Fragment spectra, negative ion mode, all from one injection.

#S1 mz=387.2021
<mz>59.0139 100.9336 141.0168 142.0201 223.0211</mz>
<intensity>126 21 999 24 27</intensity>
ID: Ion formula probably C19H31O8-. Another ion of the same compound would help confirm this. Some main peaks are unassigned, so the spectrum may be mixed. The spectrum may be mixed. Eluted at 1579 s. Energy setting: 30.

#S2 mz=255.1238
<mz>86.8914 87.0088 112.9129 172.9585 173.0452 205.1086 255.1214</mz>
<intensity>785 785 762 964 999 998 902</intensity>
<assignment>"" "C3H3O3-" "" "" "C7H9O5- loss of C6H10" "C9H17O5- loss of C4H2" "C13H19O5- (precursor)"</assignment>
ID: Ion formula probably C13H19O5-. A better scan would help confirm this. Confidence 0.74. The spectrum may be mixed. Eluted at 1585 s. Energy setting: 30.

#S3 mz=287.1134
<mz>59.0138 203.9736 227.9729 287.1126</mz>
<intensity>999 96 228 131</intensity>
<assignment>"C2H3O2-" "" "" "C13H19O7- (precursor)"</assignment>
ID: Ion formula probably C13H19O7-. Confidence 0.56. Eluted at 1583 s. Energy setting: 30.

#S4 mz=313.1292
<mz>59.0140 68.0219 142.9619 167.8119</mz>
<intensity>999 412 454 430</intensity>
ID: Ion formula probably C15H21O7-. A better scan would help confirm this. The spectrum may be mixed. Eluted at 1585 s. Energy setting: 30.

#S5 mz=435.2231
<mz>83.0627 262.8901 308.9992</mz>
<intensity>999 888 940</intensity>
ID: Composition C20H35O10-; not identified further. A better scan would help confirm this. Some main peaks are unassigned, so the spectrum may be mixed. Eluted at 1583 s. Energy setting: 30.

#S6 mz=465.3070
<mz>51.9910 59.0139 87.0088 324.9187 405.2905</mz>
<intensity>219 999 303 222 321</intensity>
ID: Not annotated. Eluted at 1582 s. Energy setting: 30.

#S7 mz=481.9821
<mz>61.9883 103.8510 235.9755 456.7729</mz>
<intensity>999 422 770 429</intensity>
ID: Likely inorganic or metal-containing ion. Confidence 0.65. The spectrum may be mixed. Eluted at 1585 s. Energy setting: 30.

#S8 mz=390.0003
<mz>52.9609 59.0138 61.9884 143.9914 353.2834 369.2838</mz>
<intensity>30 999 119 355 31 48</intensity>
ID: Likely salt cluster ion: C8H12NO11Na4-. Confidence 0.97. The spectrum may be mixed. Eluted at 1582 s. Energy setting: 30.

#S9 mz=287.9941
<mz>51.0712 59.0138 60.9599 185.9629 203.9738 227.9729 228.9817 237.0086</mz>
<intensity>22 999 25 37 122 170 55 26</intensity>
<assignment>"" "C2H3O2-" "" "" "C7HF3NOS- loss of C4H4O2" "" "" ""</assignment>
ID: Ion formula probably C11H5F3NO3S-. May be an in-source fragment. Confidence 0.77. Eluted at 1583 s. Energy setting: 30.

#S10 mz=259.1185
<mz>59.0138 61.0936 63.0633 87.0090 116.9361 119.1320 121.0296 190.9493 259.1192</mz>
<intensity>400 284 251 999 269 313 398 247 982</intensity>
<assignment>"C2H3O2-" "" "" "C3H3O3-" "" "" "C7H5O2-" "" "C12H19O6- (precursor)"</assignment>
ID: Ion formula probably C12H19O6-. Confidence 0.76. Eluted at 1579 s. Energy setting: 30.
Possible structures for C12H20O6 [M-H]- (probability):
  8-[(2S,4S)-2,4-dihydroxy-3-oxooxolan-2-yl]octanoic acid, O=C(O)CCCCCCCC1(O)OCC(O)C1=O (22%)
  2-heptan-3-yl-1,3-dioxolane-4,5-dicarboxylic acid, CCCCC(CC)C1OC(C(=O)O)C(C(=O)O)O1 (5%)
  2,4-dihydroxy-2,4-dimethyl-3,5-dioxodecanoic acid, CCCCCC(=O)C(C)(O)C(=O)C(C)(O)C(=O)O (4%)
  something else (69%)

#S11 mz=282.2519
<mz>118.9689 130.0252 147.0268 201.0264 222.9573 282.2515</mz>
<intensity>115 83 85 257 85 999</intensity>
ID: Ion formula probably C18H33O2-. What was isolated is the M+1 isotope of that ion. Eluted at 1580 s. Energy setting: 30.

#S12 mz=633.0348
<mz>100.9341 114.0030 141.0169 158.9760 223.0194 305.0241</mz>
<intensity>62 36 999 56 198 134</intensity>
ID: Likely salt cluster ion: C16H24O16Na7-. Confidence 0.73. Eluted at 1579 s. Energy setting: 30.

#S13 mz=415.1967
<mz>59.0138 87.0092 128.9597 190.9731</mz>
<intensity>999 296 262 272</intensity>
<assignment>"C2H3O2-" "C3H3O3-" "" ""</assignment>
ID: Composition C20H31O9-; not identified further. A better scan would help confirm this. Confidence 0.94. The spectrum may be mixed. Eluted at 1584 s. Energy setting: 30.

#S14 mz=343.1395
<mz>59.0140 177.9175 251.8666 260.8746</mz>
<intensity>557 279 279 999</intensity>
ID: Ion formula probably C16H23O8-. A better scan would help confirm this. Some main peaks are unassigned, so the spectrum may be mixed. The spectrum may be mixed. Eluted at 1586 s. Energy setting: 30.

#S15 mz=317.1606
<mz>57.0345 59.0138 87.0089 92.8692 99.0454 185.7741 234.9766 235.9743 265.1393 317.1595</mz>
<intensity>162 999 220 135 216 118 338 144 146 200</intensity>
<assignment>"C3H5O-" "C2H3O2-" "C3H3O3-" "" "C5H7O2-" "" "" "" "" "C15H25O7- (precursor)"</assignment>
ID: Composition C15H25O7-; not identified further. A better scan would help confirm this. Confidence 0.92. Eluted at 1584 s. Energy setting: 30.

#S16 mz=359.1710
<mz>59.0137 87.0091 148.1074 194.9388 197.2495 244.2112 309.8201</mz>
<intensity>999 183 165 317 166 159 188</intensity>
<assignment>"C2H3O2-" "C3H3O3-" "" "" "" "" ""</assignment>
ID: Ion formula probably C17H27O8-. A better scan would help confirm this. Confidence 0.88. The spectrum may be mixed. Eluted at 1585 s. Energy setting: 30.

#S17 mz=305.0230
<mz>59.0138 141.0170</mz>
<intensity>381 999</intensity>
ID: Likely salt cluster ion: C8H12O8Na3-. Confidence 0.97. Eluted at 1586 s. Energy setting: 30.

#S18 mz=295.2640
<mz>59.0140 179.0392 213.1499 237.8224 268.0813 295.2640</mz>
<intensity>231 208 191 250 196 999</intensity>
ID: Ion formula probably C19H35O2-. A better scan would help confirm this. The spectrum may be mixed. Eluted at 1583 s. Energy setting: 30.

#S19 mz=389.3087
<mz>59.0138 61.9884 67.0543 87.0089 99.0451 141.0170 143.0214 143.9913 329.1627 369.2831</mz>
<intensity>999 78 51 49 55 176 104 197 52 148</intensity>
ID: Candidate ion formulas, none certain: C22H45O3S- 0.51. If right, neutral C22H46O3S, [M-H]-. Assuming C22H45O3S-: fragments: 99.0451 C5H7O2-, 87.0089 C3H3O3-, 59.0138 C2H3O2-. The spectrum may be mixed. Eluted at 1583 s. Energy setting: 30.

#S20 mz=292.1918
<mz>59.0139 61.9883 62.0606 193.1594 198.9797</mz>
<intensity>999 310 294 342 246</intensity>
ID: Unknown. The spectrum may be mixed. Eluted at 1579 s. Energy setting: 30.

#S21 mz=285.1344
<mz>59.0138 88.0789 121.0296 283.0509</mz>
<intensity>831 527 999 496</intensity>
<assignment>"C2H3O2-" "" "C7H5O2-" ""</assignment>
ID: Composition C14H21O6-; not identified further. A better scan would help confirm this. Confidence 0.95. The spectrum may be mixed. Eluted at 1585 s. Energy setting: 30.

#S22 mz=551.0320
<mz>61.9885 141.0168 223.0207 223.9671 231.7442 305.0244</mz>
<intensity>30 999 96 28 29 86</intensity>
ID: Likely salt cluster ion: C14H21O14Na6-. Confidence 0.94. Eluted at 1586 s. Energy setting: 30.

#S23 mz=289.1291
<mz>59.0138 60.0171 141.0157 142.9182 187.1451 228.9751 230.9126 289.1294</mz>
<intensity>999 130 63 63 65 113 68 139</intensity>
<assignment>"C2H3O2-" "" "" "" "" "" "" "C13H21O7- (precursor)"</assignment>
ID: Ion formula probably C13H21O7-. A better scan would help confirm this. Confidence 0.83. The spectrum may be mixed. Eluted at 1582 s. Energy setting: 30.

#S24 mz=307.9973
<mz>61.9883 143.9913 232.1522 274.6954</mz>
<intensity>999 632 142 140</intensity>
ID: Likely salt cluster ion: C6H9NO9Na3-. A better scan would help confirm this. Confidence 0.95. Eluted at 1579 s. Energy setting: 30.

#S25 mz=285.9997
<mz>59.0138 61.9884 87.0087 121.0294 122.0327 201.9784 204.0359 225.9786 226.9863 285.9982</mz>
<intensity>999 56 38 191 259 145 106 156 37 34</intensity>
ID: Precursor loses C2H4O2 to 225.9786. Eluted at 1578 s. Energy setting: 30.

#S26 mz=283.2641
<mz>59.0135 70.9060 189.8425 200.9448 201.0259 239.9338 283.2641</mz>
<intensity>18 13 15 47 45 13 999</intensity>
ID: Ion C18H35O2-, likely [M-H]- of C18H36O2; structure open. Eluted at 1583 s. Energy setting: 30.

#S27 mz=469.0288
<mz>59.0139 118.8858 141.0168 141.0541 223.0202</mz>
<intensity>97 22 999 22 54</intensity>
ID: Likely salt cluster ion: C12H18O12Na5-. Confidence 0.92. Eluted at 1586 s. Energy setting: 30.

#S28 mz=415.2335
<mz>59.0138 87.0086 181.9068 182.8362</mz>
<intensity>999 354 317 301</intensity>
<assignment>"C2H3O2-" "C3H3O3-" "" ""</assignment>
ID: Ion formula probably C21H35O8-. Confidence 0.89. The spectrum may be mixed. Eluted at 1585 s. Energy setting: 30.

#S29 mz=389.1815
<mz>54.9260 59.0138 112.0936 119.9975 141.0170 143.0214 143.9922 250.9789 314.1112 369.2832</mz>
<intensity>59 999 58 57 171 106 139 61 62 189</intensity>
<assignment>"" "C2H3O2-" "" "" "" "" "" "" "" ""</assignment>
ID: Ion formula probably C18H29O9-. A better scan would help confirm this. Confidence 0.87. The spectrum may be mixed. Eluted at 1585 s. Energy setting: 30.

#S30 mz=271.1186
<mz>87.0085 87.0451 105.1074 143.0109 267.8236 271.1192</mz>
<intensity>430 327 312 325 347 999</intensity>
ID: Composition C13H19O6-; not identified further. A better scan would help confirm this. Eluted at 1583 s. Energy setting: 30.

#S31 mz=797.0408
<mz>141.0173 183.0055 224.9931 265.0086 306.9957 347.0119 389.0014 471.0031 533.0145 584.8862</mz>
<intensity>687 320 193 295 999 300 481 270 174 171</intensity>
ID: Likely salt cluster ion: C20H30O20Na9-. A better scan would help confirm this. Confidence 0.80. Eluted at 1585 s. Energy setting: 30.

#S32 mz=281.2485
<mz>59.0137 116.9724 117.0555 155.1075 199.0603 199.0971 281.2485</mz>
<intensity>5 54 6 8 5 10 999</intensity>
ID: Ion formula probably C18H33O2-. A better scan would help confirm this. Eluted at 1581 s. Energy setting: 30.

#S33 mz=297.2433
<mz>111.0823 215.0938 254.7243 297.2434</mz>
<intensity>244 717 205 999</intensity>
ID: Composition C18H33O3-; not identified further. The spectrum may be mixed. Eluted at 1582 s. Energy setting: 30.

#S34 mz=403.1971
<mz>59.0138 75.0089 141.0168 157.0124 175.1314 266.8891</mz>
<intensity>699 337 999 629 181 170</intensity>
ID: Ion formula probably C19H31O9-. Another ion of the same compound would help confirm this. Some main peaks are unassigned, so the spectrum may be mixed. The spectrum may be mixed. Eluted at 1585 s. Energy setting: 30.

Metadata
Organism: Caenorhabditis elegans
Instrument: Thermo Orbitrap ID-X Tribrid
Preparation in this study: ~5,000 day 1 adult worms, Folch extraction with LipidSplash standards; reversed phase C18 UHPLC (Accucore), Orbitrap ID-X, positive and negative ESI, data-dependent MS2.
Method: negative mode lipidomics, C18
Material: whole worms (day 1 adults)
Genotype: osm-8(dr170) mutant
Time: day 1 adult
Medium: NGM plates with OP50, 51 mM NaCl
Dataset: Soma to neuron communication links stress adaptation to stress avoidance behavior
